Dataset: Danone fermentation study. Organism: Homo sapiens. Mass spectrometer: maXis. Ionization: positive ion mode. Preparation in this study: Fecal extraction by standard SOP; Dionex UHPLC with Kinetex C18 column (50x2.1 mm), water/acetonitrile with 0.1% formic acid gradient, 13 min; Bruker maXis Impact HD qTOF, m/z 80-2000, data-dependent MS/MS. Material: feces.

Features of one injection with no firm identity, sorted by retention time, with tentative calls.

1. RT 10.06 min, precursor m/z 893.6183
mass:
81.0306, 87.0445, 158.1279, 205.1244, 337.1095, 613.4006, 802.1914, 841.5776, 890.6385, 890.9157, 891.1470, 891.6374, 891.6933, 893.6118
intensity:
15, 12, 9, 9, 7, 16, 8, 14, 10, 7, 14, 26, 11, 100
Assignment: Small ions: 158.1279 C7H16N3O+, 87.0445 C4H7O2+.

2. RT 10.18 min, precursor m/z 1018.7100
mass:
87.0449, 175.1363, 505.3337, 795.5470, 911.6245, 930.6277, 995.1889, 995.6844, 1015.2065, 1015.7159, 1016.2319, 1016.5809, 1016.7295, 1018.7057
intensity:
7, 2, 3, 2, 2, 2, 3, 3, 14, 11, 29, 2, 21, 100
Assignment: Small ions: 87.0449 C4H7O2+.

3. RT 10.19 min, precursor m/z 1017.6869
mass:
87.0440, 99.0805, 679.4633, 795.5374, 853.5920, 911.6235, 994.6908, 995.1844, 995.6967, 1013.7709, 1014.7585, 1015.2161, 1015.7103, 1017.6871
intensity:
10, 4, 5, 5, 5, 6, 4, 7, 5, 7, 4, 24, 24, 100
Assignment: Small ions: 87.0440 C4H7O2+.

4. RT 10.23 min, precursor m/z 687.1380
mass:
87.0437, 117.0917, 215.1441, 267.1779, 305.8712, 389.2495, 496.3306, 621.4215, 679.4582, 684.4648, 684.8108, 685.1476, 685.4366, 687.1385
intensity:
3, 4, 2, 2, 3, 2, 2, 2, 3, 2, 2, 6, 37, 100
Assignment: Small ions: 117.0917 C6H13O2+, 87.0437 C4H7O2+.

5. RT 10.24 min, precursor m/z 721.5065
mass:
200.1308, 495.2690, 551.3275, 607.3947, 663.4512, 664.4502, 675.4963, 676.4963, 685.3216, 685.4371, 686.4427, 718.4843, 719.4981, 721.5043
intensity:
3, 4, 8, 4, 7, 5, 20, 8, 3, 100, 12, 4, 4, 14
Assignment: Best ion formula, uncertain: C44H70N2O4P+. Another ion of the same compound would help confirm this. Some main peaks are unassigned, so the spectrum may be mixed.

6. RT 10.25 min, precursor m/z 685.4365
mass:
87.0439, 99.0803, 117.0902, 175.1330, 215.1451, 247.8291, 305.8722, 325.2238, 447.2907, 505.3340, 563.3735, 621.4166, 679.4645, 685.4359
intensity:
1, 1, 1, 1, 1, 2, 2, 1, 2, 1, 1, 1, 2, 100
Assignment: Best ion formula, uncertain: C42H63NaO4P+. Another ion of the same compound would help confirm this.

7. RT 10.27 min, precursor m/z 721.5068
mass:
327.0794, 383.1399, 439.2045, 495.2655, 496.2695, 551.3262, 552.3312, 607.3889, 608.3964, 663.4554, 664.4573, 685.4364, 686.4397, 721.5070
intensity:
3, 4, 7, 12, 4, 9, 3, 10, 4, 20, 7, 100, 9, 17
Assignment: Best ion formula, uncertain: C44H70N2O4P+. Another ion of the same compound would help confirm this. Some main peaks are unassigned, so the spectrum may be mixed.

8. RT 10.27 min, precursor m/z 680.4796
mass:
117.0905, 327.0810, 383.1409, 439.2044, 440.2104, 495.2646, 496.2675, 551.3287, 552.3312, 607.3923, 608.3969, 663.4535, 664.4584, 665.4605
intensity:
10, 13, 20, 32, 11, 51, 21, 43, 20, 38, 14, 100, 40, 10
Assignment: [M+NH4]+ of C42H63O4P, probably Tris(2,4-di-tert-butylphenyl)phosphate, CC(C)(C)c1ccc(OP(=O)(Oc2ccc(C(C)(C)C)cc2C(C)(C)C)Oc2ccc(C(C)(C)C)cc2C(C)(C)C)c(C(C)(C)C)c1. Class: Organic phosphoric acids and derivatives.
Assigned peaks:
- 663.4535: C42H64O4P+ (NH3 lost)
- 607.3923: C38H56O4P+ (C4H11N lost)
- 551.3287: C34H48O4P+ (C8H19N lost)
- 495.2646: C30H40O4P+ (C12H27N lost)
- 439.2044: C26H32O4P+
- 383.1409: C22H24O4P+
Possible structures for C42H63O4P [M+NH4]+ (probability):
- Tris(2,4-di-tert-butylphenyl)phosphate, CC(C)(C)c1ccc(OP(=O)(Oc2ccc(C(C)(C)C)cc2C(C)(C)C)Oc2ccc(C(C)(C)C)cc2C(C)(C)C)c(C(C)(C)C)c1 0.76
- none of these 0.24

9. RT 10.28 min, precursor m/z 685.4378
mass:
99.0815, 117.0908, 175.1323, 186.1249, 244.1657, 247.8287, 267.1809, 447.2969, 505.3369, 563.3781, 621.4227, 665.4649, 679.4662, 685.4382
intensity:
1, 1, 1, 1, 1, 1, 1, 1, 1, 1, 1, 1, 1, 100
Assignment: Best ion formula, uncertain: C42H63NaO4P+. Another ion of the same compound would help confirm this.

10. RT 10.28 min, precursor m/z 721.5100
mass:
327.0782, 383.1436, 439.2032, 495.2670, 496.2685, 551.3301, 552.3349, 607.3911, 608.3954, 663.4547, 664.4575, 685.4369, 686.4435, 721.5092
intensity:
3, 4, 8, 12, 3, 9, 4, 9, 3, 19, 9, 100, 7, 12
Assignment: Best ion formula, uncertain: C44H70N2O4P+. Another ion of the same compound would help confirm this. Some main peaks are unassigned, so the spectrum may be mixed.

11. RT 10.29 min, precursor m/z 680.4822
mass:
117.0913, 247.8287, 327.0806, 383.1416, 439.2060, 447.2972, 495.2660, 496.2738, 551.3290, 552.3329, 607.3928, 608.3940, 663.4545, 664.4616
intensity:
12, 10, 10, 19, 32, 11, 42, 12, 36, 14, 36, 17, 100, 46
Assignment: [M+NH4]+ of C42H63O4P, probably Tris(2,4-di-tert-butylphenyl)phosphate, CC(C)(C)c1ccc(OP(=O)(Oc2ccc(C(C)(C)C)cc2C(C)(C)C)Oc2ccc(C(C)(C)C)cc2C(C)(C)C)c(C(C)(C)C)c1. Class: Organic phosphoric acids and derivatives.
Assigned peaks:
- 664.4616: C42H65O4P+•
- 663.4545: C42H64O4P+ (NH3 lost)
- 607.3928: C38H56O4P+ (C4H11N lost)
- 551.3290: C34H48O4P+ (C8H19N lost)
- 496.2738: C30H41O4P+•
- 495.2660: C30H40O4P+ (C12H27N lost)
- 383.1416: C22H24O4P+
Possible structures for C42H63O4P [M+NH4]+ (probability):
- Tris(2,4-di-tert-butylphenyl)phosphate, CC(C)(C)c1ccc(OP(=O)(Oc2ccc(C(C)(C)C)cc2C(C)(C)C)Oc2ccc(C(C)(C)C)cc2C(C)(C)C)c(C(C)(C)C)c1 0.78
- none of these 0.22

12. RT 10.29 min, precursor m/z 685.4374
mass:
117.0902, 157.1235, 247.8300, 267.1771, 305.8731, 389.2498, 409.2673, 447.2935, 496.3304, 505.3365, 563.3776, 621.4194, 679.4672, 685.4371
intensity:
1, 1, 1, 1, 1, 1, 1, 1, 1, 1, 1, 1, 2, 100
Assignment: Best ion formula, uncertain: C42H63NaO4P+. Another ion of the same compound would help confirm this.

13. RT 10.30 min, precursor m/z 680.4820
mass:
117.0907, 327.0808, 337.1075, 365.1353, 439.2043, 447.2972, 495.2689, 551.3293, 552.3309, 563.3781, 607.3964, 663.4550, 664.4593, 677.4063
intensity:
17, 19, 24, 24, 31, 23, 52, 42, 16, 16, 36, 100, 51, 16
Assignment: Best ion formula, uncertain: C42H67NO4P+. A better scan would help confirm this.

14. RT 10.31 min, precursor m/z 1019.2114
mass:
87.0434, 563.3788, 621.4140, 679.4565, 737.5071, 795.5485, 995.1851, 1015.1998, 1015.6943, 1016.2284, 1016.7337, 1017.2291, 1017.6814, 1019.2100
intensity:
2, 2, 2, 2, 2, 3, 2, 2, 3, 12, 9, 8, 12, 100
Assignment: Small ions: 87.0434 C4H7O2+.

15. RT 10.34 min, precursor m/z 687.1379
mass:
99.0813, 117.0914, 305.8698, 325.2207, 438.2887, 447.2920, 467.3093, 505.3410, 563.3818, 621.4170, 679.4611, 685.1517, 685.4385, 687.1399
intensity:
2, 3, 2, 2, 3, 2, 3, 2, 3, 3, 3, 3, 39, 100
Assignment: Small ions: 117.0914 C6H13O2+, 99.0813 C6H11O+.

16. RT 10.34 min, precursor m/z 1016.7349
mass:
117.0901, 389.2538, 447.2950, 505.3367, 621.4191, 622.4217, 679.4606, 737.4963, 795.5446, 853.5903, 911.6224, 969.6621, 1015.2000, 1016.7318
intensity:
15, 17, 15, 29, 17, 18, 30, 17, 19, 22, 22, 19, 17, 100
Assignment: Not annotated.

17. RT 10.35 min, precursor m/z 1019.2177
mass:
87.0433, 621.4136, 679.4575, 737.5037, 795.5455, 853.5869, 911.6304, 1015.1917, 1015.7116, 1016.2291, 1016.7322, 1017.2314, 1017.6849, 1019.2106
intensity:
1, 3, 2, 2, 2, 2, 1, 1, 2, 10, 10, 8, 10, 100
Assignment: Small ions: 87.0433 C4H7O2+.

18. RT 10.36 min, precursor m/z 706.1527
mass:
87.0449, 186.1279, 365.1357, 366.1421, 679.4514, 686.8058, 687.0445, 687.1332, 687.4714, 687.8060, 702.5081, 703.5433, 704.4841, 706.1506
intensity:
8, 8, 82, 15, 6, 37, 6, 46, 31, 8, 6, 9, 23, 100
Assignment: Small ions: 87.0449 C4H7O2+.

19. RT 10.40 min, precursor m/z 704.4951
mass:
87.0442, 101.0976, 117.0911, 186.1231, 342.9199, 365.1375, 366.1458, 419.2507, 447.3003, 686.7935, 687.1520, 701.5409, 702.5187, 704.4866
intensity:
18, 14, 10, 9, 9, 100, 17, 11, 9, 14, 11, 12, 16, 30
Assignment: Small ions: 117.0911 C6H13O2+, 87.0442 C4H7O2+.

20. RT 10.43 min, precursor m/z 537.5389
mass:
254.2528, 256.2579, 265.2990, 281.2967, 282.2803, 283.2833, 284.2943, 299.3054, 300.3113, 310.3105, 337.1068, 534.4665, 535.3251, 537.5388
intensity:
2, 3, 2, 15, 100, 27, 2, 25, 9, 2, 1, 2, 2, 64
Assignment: [M+H]+ of C34H68N2O2; a weak lead is N-[2-(hexadecanoylamino)ethyl]hexadecanamide, CCCCCCCCCCCCCCCC(=O)NCCNC(=O)CCCCCCCCCCCCCCC or something close to it. Class: Fatty Acyls.
Assigned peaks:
- 537.5388: C34H69N2O2+ precursor
- 299.3054: C18H39N2O+
- 282.2803: C18H36NO+
- 281.2967: C18H37N2+
Possible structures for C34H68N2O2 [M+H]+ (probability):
- N-[2-(hexadecanoylamino)ethyl]hexadecanamide, CCCCCCCCCCCCCCCC(=O)NCCNC(=O)CCCCCCCCCCCCCCC 0.62
- none of these 0.38

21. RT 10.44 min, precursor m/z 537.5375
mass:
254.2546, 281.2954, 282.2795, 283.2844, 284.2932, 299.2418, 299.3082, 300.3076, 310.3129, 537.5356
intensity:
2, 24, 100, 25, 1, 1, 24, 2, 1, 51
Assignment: [M+H]+ of C34H68N2O2; a weak lead is N-[2-(hexadecanoylamino)ethyl]hexadecanamide, CCCCCCCCCCCCCCCC(=O)NCCNC(=O)CCCCCCCCCCCCCCC or something close to it. Class: Fatty Acyls.
Assigned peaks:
- 537.5356: C34H69N2O2+ precursor
- 282.2795: C18H36NO+
- 281.2954: C18H37N2+
Possible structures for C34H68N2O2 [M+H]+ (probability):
- N-[2-(hexadecanoylamino)ethyl]hexadecanamide, CCCCCCCCCCCCCCCC(=O)NCCNC(=O)CCCCCCCCCCCCCCC 0.68
- none of these 0.32

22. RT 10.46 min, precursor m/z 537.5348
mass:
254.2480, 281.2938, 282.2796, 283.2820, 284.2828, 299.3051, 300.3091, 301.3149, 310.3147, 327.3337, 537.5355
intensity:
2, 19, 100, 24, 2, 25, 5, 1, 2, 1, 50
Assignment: [M+H]+ of C34H68N2O2; a weak lead is N-[2-(hexadecanoylamino)ethyl]hexadecanamide, CCCCCCCCCCCCCCCC(=O)NCCNC(=O)CCCCCCCCCCCCCCC or something close to it. Class: Fatty Acyls.
Assigned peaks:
- 537.5355: C34H69N2O2+ precursor
- 299.3051: C18H39N2O+
- 282.2796: C18H36NO+
- 281.2938: C18H37N2+
Possible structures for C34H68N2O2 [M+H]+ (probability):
- N-[2-(hexadecanoylamino)ethyl]hexadecanamide, CCCCCCCCCCCCCCCC(=O)NCCNC(=O)CCCCCCCCCCCCCCC 0.68
- none of these 0.32

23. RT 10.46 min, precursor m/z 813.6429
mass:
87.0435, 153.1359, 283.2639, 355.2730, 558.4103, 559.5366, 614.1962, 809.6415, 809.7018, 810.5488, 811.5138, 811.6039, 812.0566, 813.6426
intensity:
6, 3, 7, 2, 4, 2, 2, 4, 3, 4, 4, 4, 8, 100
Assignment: Small ions: 87.0435 C4H7O2+.

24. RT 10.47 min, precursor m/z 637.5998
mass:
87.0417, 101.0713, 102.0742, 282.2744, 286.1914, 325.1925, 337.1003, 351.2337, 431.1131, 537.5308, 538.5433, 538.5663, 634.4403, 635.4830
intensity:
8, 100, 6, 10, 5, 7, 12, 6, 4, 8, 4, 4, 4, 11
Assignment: Likely inorganic or metal-containing ion. A better scan would help confirm this.

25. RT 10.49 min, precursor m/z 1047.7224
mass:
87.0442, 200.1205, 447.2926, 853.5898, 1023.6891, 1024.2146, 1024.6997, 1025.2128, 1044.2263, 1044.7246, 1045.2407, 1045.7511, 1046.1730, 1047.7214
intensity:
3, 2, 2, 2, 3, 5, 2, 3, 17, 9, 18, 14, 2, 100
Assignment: Small ions: 87.0442 C4H7O2+.

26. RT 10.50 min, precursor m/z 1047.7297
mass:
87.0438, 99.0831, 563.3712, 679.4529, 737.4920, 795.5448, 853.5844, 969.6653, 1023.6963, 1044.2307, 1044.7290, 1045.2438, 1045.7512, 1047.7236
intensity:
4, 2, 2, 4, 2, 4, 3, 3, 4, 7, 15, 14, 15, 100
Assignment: Small ions: 87.0438 C4H7O2+.

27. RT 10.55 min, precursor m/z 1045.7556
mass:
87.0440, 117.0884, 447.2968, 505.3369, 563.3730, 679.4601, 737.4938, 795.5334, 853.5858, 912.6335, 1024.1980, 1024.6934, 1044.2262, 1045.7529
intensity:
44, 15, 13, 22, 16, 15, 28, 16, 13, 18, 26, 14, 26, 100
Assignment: Small ions: 87.0440 C4H7O2+.

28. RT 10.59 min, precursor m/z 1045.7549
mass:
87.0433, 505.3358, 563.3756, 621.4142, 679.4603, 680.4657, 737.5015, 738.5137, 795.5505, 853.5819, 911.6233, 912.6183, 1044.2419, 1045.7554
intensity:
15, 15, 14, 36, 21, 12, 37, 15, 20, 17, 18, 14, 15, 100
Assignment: Small ions: 87.0433 C4H7O2+.

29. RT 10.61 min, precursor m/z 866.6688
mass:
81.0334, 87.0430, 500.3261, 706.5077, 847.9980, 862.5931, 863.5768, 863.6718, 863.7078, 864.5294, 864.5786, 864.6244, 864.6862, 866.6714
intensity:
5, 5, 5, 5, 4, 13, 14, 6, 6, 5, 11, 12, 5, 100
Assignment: Best ion formula, uncertain: C48H93NNaO10+. Another ion of the same compound would help confirm this.
